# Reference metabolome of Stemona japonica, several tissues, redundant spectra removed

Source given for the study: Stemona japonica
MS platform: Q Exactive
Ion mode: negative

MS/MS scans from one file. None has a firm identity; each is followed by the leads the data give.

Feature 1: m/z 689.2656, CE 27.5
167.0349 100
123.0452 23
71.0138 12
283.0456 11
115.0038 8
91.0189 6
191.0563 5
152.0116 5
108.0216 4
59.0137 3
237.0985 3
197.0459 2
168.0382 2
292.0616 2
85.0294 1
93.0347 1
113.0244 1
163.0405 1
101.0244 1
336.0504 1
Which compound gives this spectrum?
Low-mass fragments fit 123.0452 C7H7O2-, 115.0038 C4H3O4-, 71.0138 C3H3O2-.

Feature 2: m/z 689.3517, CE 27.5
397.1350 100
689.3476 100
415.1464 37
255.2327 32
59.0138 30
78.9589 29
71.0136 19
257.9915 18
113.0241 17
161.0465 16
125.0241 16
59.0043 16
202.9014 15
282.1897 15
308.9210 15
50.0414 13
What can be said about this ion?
Low-mass fragments fit 125.0241 C6H5O3-, 113.0241 C5H5O3-, 71.0136 C3H3O2-, 59.0138 C2H3O2-.

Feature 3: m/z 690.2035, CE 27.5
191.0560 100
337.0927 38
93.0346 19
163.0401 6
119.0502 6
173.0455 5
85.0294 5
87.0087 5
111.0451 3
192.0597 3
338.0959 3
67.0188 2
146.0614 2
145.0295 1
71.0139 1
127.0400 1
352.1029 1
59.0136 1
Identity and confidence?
Tentative formulas, best first: C32H36NO16- 0.88. Top candidate: [M-H]- of C32H37NO16. Assuming C32H36NO16-: fragments: 337.0927 C16H17O8-, 191.0560 C7H11O6-, 173.0455 C7H9O5-, 163.0401 C9H7O3-, 119.0502 C8H7O-, 93.0346 C6H5O-, 87.0087 C3H3O3-, 85.0294 C4H5O2-.

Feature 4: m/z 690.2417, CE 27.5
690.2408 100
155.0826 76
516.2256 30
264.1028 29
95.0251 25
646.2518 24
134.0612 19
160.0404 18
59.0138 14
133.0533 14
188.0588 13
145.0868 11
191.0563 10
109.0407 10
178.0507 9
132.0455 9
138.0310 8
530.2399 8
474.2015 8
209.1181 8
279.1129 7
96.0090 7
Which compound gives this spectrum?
Tentative formulas, best first: C34H36N5O11- 0.13. Losses from the precursor: CO2 to 646.2518. Low-mass fragments fit 155.0826 C7H11N2O2-, 145.0868 C7H13O3-, 138.0310 C5H4N3O2-, 109.0407 C5H5N2O-, 96.0090 C4H2NO2-, 95.0251 C4H3N2O-, 59.0138 C2H3O2-.

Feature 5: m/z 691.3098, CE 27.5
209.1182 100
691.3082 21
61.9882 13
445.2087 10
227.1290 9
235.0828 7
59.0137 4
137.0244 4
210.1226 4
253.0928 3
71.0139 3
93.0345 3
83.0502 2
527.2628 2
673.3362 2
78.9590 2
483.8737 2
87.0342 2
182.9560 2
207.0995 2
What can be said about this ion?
Tentative formulas, best first: C34H47N2O13- 0.10.

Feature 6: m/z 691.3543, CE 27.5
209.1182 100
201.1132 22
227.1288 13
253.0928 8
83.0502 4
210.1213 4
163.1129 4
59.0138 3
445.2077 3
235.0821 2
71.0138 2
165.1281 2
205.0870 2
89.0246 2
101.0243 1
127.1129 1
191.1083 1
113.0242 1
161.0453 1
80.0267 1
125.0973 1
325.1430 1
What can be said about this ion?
Ion formula probably C33H55O15-.
Peak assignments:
- 253.0928 C9H17O8-
- 227.1288 C12H19O4-
- 209.1182 C12H17O3-
- 201.1132 C10H17O4-
- 83.0502 C5H7O-

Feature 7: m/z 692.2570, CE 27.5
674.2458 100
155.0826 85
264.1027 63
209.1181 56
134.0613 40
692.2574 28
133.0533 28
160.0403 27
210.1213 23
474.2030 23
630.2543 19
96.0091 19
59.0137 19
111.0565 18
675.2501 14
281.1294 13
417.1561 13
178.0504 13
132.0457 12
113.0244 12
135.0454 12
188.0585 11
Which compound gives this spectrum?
Tentative formulas, best first: C36H32F2N9O4- 0.73; C34H38N5O11- 0.27. Top candidate: [M-H]- of C36H33F2N9O4. Assuming C36H32F2N9O4-: fragment formulas: 674.2458 C36H30F2N9O3-, 630.2543 C35H30F2N9O-, 417.1561 C23H21N4O4-, 209.1181 C12H17O3-, 160.0403 C9H6NO2-, 155.0826 C7H11N2O2-, 134.0613 C8H8NO-, 132.0457 C8H6NO-, 113.0244 C5H5O3-, 111.0565 C5H7N2O-, 96.0091 C4H2NO2-, 59.0137 C2H3O2-. Losses from the precursor: H2O to 674.2458.

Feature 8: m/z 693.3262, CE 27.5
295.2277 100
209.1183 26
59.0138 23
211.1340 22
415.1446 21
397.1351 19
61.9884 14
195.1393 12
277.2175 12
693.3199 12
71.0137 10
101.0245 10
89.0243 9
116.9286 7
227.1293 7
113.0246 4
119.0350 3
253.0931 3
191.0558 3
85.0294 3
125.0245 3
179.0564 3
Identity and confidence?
Low-mass fragments fit 101.0245 C4H5O3-, 89.0243 C3H5O3-, 71.0137 C3H3O2-, 59.0138 C2H3O2-.

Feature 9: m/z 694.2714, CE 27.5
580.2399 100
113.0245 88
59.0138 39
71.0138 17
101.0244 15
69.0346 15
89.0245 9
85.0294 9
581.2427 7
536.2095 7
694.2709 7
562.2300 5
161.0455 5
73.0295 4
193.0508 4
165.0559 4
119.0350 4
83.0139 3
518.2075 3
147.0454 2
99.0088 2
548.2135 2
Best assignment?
Ion formula probably C33H44NO15-.
Peak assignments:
- 694.2709 C33H44NO15- (precursor)
- 580.2399 C28H38NO12-
- 562.2300 C28H36NO11-
- 193.0508 C10H9O4-
- 161.0455 C6H9O5-
- 113.0245 C5H5O3-
- 101.0244 C4H5O3-
- 89.0245 C3H5O3-
- 85.0294 C4H5O2-
- 73.0295 C3H5O2-
- 71.0138 C3H3O2-
- 69.0346 C4H5O-
- 59.0138 C2H3O2-

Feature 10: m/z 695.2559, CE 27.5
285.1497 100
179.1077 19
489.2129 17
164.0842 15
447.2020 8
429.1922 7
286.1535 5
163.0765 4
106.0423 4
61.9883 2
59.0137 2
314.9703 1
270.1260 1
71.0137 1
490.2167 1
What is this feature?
Ion formula probably C33H43O16-.
Peak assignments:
- 489.2129 C26H33O9-
- 447.2020 C24H31O8-
- 429.1922 C24H29O7-
- 285.1497 C18H21O3-
- 179.1077 C11H15O2-
- 164.0842 C10H12O2-•
- 163.0765 C10H11O2-

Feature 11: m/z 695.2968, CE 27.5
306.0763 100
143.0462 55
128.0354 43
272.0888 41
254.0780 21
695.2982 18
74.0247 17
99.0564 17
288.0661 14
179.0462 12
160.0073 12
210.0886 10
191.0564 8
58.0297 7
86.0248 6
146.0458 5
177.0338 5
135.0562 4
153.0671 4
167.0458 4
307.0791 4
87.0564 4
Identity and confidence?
Tentative formulas, best first: C32H47N4O11S- 0.37. Low-mass fragments fit 146.0458 C5H8NO4-, 143.0462 C5H7N2O3-, 128.0354 C5H6NO3-, 99.0564 C4H7N2O-, 86.0248 C3H4NO2-, 74.0247 C2H4NO2-, 58.0297 C2H4NO-.

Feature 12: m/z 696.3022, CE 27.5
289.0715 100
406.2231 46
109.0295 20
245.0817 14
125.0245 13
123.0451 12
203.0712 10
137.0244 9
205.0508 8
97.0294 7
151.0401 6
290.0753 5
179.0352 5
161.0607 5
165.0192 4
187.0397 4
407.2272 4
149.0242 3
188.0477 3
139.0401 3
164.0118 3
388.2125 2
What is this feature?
Tentative formulas, best first: C37H46NO12- 0.65. Top candidate: [M-H]- of C37H47NO12. Assuming C37H46NO12-: peaks explained: 406.2231 C22H32NO6-, 289.0715 C15H13O6-, 245.0817 C14H13O4-, 205.0508 C11H9O4-, 203.0712 C12H11O3-, 179.0352 C9H7O4-, 161.0607 C10H9O2-, 151.0401 C8H7O3-, 137.0244 C7H5O3-, 125.0245 C6H5O3-, 123.0451 C7H7O2-, 109.0295 C6H5O2-, 97.0294 C5H5O2-.

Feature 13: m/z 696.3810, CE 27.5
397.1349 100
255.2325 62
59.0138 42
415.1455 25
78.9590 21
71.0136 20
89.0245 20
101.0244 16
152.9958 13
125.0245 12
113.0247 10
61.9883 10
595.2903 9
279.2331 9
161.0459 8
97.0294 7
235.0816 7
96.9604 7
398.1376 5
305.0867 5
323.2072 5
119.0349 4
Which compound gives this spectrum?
Low-mass fragments fit 161.0459 C6H9O5-, 125.0245 C6H5O3-, 113.0247 C5H5O3-, 101.0244 C4H5O3-, 97.0294 C5H5O2-, 89.0245 C3H5O3-, 71.0136 C3H3O2-, 59.0138 C2H3O2-.

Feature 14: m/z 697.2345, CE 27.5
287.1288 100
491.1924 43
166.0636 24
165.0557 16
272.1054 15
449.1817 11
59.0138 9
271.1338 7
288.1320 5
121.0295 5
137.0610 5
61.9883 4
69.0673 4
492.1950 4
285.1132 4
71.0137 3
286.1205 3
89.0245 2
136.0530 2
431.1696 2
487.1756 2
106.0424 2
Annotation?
Likely formula C32H42O17 ([M-H]-, ion C32H41O17-).
Peak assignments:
- 491.1924 C25H31O10-
- 449.1817 C23H29O9-
- 287.1288 C17H19O4-
- 272.1054 C16H16O4-•
- 271.1338 C17H19O3-
- 166.0636 C9H10O3-•
- 165.0557 C9H9O3-
- 137.0610 C8H9O2-
- 121.0295 C7H5O2-
- 59.0138 C2H3O2-

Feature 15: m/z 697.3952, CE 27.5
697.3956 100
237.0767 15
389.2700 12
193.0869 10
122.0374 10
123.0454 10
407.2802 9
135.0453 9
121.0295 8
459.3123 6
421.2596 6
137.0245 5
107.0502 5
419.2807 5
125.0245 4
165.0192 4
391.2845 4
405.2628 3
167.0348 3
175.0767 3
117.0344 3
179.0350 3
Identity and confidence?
Ion formula probably C40H57O10-.
Peak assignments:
- 697.3956 C40H57O10- (precursor)
- 459.3123 C28H43O5-
- 421.2596 C24H37O6-
- 419.2807 C25H39O5-
- 407.2802 C24H39O5-
- 391.2845 C24H39O4-
- 389.2700 C24H37O4-
- 237.0767 C12H13O5-
- 193.0869 C11H13O3-
- 179.0350 C9H7O4-
- 175.0767 C11H11O2-
- 167.0348 C8H7O4-
- 165.0192 C8H5O4-
- 137.0245 C7H5O3-
- 135.0453 C8H7O2-
- 125.0245 C6H5O3-
- 123.0454 C7H7O2-
- 122.0374 C7H6O2-•
- 121.0295 C7H5O2-
- 117.0344 C8H5O-
- 107.0502 C7H7O-

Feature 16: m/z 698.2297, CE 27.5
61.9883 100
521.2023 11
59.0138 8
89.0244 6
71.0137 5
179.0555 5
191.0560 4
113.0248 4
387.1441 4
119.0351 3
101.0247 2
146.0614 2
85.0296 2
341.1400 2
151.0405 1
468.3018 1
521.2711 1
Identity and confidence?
Low-mass fragments fit 89.0244 C3H5O3-, 59.0138 C2H3O2-.

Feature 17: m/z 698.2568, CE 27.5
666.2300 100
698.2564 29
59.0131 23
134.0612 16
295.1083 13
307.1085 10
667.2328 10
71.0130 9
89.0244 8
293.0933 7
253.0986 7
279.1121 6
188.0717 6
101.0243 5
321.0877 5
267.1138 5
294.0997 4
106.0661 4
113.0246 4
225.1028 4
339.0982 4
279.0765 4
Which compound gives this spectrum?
Likely formula C34H41N3O13 ([M-H]-, ion C34H40N3O13-).
Peak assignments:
- 698.2564 C34H40N3O13- (precursor)
- 666.2300 C33H36N3O12- loss of CH4O
- 321.0877 C18H13N2O4-
- 307.1085 C18H15N2O3-
- 295.1083 C17H15N2O3-
- 293.0933 C17H13N2O3-
- 267.1138 C16H15N2O2-
- 253.0986 C15H13N2O2-
- 225.1028 C14H13N2O-
- 188.0717 C11H10NO2-
- 134.0612 C8H8NO-
- 113.0246 C5H5O3-
- 106.0661 C7H8N-
- 101.0243 C4H5O3-
- 89.0244 C3H5O3-
- 71.0130 C3H3O2-
- 59.0131 C2H3O2-

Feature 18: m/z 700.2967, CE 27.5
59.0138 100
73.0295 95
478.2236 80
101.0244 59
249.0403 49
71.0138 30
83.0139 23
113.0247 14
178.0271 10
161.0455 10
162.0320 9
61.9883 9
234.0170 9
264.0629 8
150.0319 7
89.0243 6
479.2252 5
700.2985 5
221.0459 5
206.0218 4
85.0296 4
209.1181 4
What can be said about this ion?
Ion formula probably C36H46NO13-.
Peak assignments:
- 700.2985 C36H46NO13- (precursor)
- 478.2236 C28H32NO6-
- 249.0403 C12H9O6-
- 221.0459 C11H9O5-
- 178.0271 C9H6O4-•
- 161.0455 C6H9O5-
- 113.0247 C5H5O3-
- 101.0244 C4H5O3-
- 89.0243 C3H5O3-
- 83.0139 C4H3O2-
- 73.0295 C3H5O2-
- 71.0138 C3H3O2-
- 59.0138 C2H3O2-

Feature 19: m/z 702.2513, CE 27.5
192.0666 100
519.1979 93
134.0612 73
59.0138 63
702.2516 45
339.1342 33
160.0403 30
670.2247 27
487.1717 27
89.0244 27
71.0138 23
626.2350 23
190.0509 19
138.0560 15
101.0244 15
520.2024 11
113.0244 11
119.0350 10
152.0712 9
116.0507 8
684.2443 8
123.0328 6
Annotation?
Likely formula C33H41N3O14 ([M-H]-, ion C33H40N3O14-).
Peak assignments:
- 702.2516 C33H40N3O14- (precursor)
- 670.2247 C32H36N3O13- loss of CH4O
- 626.2350 C31H36N3O11- loss of C2H4O3
- 519.1979 C25H31N2O10-
- 487.1717 C24H27N2O9-
- 339.1342 C19H19N2O4-
- 192.0666 C10H10NO3-
- 190.0509 C10H8NO3-
- 160.0403 C9H6NO2-
- 152.0712 C8H10NO2-
- 138.0560 C7H8NO2-
- 134.0612 C8H8NO-
- 119.0350 C4H7O4-
- 116.0507 C8H6N-
- 113.0244 C5H5O3-
- 101.0244 C4H5O3-
- 89.0244 C3H5O3-
- 71.0138 C3H3O2-
- 59.0138 C2H3O2-

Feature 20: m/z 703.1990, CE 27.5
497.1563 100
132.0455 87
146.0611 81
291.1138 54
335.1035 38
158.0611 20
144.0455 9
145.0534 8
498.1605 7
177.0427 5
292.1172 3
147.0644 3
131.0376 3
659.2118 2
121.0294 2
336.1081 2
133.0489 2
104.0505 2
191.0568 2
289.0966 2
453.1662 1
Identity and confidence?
Tentative formulas, best first: C32H35N2O16- 0.65. Top candidate: [M-H]- of C32H36N2O16. Assuming C32H35N2O16-: assigned ions: 497.1563 C25H25N2O9-, 335.1035 C19H15N2O4-, 291.1138 C18H15N2O2-, 158.0611 C10H8NO-, 146.0611 C9H8NO-, 144.0455 C9H6NO-, 132.0455 C8H6NO-.

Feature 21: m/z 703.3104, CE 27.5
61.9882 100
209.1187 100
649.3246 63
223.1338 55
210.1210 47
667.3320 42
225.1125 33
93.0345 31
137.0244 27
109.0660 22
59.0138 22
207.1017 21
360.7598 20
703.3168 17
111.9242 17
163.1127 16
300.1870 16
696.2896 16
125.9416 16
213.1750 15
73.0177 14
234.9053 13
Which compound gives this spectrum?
Low-mass fragments fit 163.1127 C11H15O-, 109.0660 C7H9O-, 93.0345 C6H5O-, 59.0138 C2H3O2-.

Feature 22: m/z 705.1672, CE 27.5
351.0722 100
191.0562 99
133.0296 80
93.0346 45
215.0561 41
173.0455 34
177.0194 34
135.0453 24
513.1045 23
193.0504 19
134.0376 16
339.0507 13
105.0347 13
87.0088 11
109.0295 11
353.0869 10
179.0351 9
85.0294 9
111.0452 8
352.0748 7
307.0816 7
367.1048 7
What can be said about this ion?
Ion formula probably C32H33O18-.
Peak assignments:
- 513.1045 C25H21O12-
- 367.1048 C17H19O9-
- 353.0869 C16H17O9-
- 351.0722 C16H15O9-
- 339.0507 C18H11O7-
- 307.0816 C15H15O7-
- 215.0561 C9H11O6-
- 193.0504 C10H9O4-
- 191.0562 C7H11O6-
- 179.0351 C9H7O4-
- 177.0194 C9H5O4-
- 173.0455 C7H9O5-
- 135.0453 C8H7O2-
- 134.0376 C8H6O2-•
- 133.0296 C8H5O2-
- 111.0452 C6H7O2-
- 109.0295 C6H5O2-
- 105.0347 C7H5O-
- 93.0346 C6H5O-
- 87.0088 C3H3O3-
- 85.0294 C4H5O2-
